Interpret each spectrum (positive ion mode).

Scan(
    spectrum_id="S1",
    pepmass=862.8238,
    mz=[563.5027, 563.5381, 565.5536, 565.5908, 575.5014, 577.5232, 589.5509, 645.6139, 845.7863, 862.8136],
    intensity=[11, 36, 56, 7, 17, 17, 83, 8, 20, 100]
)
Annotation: Composition C55H108NO5+; not identified further. Retention time: 11.0 min.

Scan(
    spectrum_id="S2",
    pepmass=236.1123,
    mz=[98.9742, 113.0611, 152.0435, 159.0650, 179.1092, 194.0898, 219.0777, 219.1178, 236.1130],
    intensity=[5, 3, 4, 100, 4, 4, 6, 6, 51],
    ion=["", "", "", "C7H11O4+ (loss of C2H7NO2)", "", "", "", "", "precursor"]
)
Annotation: Likely triacetin, CC(=O)OCC(COC(C)=O)OC(C)=O or a close isomer (C9H14O6, [M+NH4]+). Retention time: 11.2 min.
Possible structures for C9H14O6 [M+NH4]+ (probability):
- triacetin, CC(=O)OCC(COC(C)=O)OC(C)=O, p=0.39
- other, p=0.61

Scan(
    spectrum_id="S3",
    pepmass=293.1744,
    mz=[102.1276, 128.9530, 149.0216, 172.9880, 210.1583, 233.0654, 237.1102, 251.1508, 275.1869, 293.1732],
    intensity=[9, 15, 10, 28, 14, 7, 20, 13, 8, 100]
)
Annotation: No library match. No formula scored well. Mass differences fit C4H8 to 237.1102. Small ions: 102.1276 C6H16N+. Retention time: 16.7 min.

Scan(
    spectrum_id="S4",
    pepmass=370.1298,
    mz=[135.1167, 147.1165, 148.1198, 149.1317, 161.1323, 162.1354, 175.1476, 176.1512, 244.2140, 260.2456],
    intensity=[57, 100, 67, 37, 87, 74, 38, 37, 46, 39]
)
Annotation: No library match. No formula scored well. Small ions: 161.1323 C12H17+, 149.1317 C11H17+, 147.1165 C11H15+, 135.1167 C10H15+. Retention time: 10.7 min.

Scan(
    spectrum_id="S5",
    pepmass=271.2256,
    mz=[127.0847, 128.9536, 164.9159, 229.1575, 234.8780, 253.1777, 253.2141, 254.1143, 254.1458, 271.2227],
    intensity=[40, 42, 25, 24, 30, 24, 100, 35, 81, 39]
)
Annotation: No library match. No formula scored well. Mass differences fit H2O to 253.2141. Retention time: 17.9 min.

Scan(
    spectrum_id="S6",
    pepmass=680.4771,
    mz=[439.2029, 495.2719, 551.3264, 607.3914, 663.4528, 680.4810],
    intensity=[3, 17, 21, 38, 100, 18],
    ion=["", "", "C34H48O4P+", "C38H56O4P+ (loss of C4H11N)", "C42H64O4P+ (loss of NH3)", "precursor"]
)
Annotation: [M+NH4]+ of C42H63O4P, probably Tris(2,4-di-tert-butylphenyl)phosphate, CC(C)(C)c1ccc(OP(=O)(Oc2ccc(C(C)(C)C)cc2C(C)(C)C)Oc2ccc(C(C)(C)C)cc2C(C)(C)C)c(C(C)(C)C)c1. Retention time: 16.5 min.
Possible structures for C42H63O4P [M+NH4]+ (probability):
- Tris(2,4-di-tert-butylphenyl)phosphate, CC(C)(C)c1ccc(OP(=O)(Oc2ccc(C(C)(C)C)cc2C(C)(C)C)Oc2ccc(C(C)(C)C)cc2C(C)(C)C)c(C(C)(C)C)c1, p=0.73
- tris(3,5-ditert-butylphenyl) phosphate, CC(C)(C)c1cc(OP(=O)(Oc2cc(C(C)(C)C)cc(C(C)(C)C)c2)Oc2cc(C(C)(C)C)cc(C(C)(C)C)c2)cc(C(C)(C)C)c1, p=0.04
- other, p=0.23

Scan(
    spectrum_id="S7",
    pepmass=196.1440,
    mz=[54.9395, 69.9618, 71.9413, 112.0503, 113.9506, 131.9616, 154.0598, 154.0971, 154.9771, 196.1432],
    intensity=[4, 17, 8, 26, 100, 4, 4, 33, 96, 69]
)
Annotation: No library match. No formula scored well. Mass differences fit C3H6 to 154.0971. Small ions: 154.0971 C7H12N3O+, 112.0503 C4H6N3O+. Retention time: 16.2 min.

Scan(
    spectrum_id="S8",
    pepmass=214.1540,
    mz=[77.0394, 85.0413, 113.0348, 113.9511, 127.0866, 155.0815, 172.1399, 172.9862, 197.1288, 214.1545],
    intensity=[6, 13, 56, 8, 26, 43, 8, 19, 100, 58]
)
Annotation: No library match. No formula scored well. Small ions: 155.0815 C7H11N2O2+, 127.0866 C6H11N2O+. Retention time: 14.8 min.

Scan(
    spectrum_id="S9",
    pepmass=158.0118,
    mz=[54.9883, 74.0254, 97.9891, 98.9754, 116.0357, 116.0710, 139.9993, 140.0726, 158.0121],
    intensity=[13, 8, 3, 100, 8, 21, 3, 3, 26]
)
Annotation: Likely calcium adduct ion: CaC2H6N4O2+. Retention time: 17.6 min.

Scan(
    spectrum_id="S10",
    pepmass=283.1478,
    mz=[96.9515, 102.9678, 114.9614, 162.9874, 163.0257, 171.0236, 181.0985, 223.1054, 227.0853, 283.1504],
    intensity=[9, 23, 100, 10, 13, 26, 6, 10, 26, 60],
    ion=["", "", "H4O3PS+", "", "", "C4H12O3PS+", "C7H18O3P+", "", "C8H20O3PS+ (loss of C4H8)", "precursor"]
)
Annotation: Tentative composition C12H28O3PS+. Retention time: 12.8 min.

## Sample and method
Sample origin: Homo sapiens
Run details: material: plasma
Data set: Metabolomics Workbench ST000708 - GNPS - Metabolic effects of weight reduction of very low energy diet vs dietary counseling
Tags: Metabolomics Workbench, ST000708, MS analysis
